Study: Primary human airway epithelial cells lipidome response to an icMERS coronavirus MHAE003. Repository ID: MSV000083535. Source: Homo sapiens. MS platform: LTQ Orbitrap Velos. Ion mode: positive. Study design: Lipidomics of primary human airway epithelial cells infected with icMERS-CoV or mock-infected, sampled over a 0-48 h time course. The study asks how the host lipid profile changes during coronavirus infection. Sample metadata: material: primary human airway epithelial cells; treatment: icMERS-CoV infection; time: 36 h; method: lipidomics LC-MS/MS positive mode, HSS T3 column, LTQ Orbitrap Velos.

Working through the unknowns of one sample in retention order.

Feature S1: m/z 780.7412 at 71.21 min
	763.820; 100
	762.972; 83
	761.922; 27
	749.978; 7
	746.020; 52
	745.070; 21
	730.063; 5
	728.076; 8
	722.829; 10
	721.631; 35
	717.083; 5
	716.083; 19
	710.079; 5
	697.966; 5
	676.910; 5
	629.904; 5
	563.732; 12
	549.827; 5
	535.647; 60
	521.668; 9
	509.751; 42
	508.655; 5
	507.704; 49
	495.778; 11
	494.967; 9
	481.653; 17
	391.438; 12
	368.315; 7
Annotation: Tentative composition C49H98NO5+.

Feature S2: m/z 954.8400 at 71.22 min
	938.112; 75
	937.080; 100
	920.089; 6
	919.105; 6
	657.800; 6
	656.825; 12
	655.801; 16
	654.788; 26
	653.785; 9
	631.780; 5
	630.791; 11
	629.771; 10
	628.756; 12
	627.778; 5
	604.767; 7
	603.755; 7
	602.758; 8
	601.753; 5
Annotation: Tentative composition C61H110NO6+. What was isolated is the M+2 isotope of that ion.

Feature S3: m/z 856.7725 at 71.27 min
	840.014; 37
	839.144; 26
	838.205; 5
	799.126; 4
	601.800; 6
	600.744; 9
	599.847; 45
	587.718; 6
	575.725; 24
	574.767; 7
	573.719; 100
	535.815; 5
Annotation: Tentative composition C55H102NO5+. A better scan would help confirm this.

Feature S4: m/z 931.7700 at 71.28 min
	915.186; 6
	914.122; 16
	677.862; 5
	675.855; 8
	651.752; 13
	650.794; 7
	649.726; 100 (C45H93O+)
	647.858; 5
	630.884; 4
	629.863; 5
	627.756; 7
	626.792; 4
	625.755; 57
	623.769; 7
	607.787; 7
	606.860; 7
	605.804; 5
	603.752; 6
	597.698; 7
Annotation: Ion C59H104NaO6+, likely [M+Na]+ of C59H104O6; structure open. A better scan would help confirm this.

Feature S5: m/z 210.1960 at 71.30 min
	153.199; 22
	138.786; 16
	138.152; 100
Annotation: Ion formula C12H24N3+; adduct and structure open. A better scan would help confirm this. Much of the strong signal is not assigned to this ion.

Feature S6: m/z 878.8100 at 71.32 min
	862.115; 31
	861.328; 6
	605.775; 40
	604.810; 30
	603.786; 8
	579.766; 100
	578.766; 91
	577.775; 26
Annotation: Tentative composition C55H106NO6+. What was isolated is the M+2 isotope of that ion.

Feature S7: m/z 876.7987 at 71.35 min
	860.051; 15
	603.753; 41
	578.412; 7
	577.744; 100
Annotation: Tentative composition C55H106NO6+.

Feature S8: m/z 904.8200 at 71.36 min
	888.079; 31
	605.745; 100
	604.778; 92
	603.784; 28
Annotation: Tentative composition C57H108NO6+. What was isolated is the M+2 isotope of that ion.

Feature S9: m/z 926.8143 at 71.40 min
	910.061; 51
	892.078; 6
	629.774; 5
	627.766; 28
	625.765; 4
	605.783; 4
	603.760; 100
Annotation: Tentative composition C59H108NO6+.

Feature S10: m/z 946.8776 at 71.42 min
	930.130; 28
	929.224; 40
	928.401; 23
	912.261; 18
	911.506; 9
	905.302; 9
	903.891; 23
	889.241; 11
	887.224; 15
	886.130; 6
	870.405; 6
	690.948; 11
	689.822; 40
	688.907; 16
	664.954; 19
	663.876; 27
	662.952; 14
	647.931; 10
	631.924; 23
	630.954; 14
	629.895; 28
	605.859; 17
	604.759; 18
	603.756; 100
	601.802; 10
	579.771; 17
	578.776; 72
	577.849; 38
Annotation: Tentative composition C60H116NO6+.

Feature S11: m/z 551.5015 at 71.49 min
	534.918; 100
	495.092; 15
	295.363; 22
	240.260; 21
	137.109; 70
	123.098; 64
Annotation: Ion formula C35H67O4+; adduct and structure open. A better scan would help confirm this.

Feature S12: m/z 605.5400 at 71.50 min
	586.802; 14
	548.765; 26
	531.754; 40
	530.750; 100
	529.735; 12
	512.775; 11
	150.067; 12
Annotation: Ion formula C39H71O4+; adduct and structure open. What was isolated is the M+2 isotope of that ion.

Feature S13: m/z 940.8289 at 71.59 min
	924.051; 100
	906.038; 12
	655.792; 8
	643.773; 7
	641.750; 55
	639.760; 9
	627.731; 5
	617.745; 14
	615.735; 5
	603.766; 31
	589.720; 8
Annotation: Tentative composition C60H110NO6+. Much of the strong signal is not assigned to this ion.

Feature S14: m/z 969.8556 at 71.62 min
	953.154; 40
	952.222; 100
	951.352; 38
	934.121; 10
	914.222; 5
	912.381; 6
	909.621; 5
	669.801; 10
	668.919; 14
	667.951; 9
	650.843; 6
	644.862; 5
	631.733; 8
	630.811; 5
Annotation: Ion formula C61H113N2O6+; adduct and structure open. Another ion of the same compound would help confirm this. Much of the strong signal is not assigned to this ion.

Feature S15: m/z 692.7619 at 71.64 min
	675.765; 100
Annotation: Likely inorganic or metal-containing ion. A better scan would help confirm this.

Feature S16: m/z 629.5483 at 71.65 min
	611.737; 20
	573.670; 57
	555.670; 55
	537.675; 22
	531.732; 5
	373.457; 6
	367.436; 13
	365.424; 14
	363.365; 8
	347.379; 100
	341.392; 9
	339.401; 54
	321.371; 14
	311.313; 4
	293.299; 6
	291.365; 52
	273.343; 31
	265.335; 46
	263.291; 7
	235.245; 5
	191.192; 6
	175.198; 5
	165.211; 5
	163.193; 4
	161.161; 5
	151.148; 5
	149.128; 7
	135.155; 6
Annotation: Tentative composition C41H73O4+. Much of the strong signal is not assigned to this ion.

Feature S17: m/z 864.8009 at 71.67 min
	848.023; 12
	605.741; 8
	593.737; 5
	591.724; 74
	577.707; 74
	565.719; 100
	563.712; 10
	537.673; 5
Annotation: Tentative composition C54H106NO6+. A better scan would help confirm this.

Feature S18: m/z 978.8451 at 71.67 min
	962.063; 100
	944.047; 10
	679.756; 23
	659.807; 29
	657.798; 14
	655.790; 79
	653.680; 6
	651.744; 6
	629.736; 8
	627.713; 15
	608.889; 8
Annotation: Tentative composition C63H112NO6+.

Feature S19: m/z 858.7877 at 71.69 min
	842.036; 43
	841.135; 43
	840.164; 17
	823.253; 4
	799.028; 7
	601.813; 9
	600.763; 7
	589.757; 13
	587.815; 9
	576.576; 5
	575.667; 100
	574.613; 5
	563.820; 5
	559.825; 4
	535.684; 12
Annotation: Tentative composition C55H104NO5+. A better scan would help confirm this.
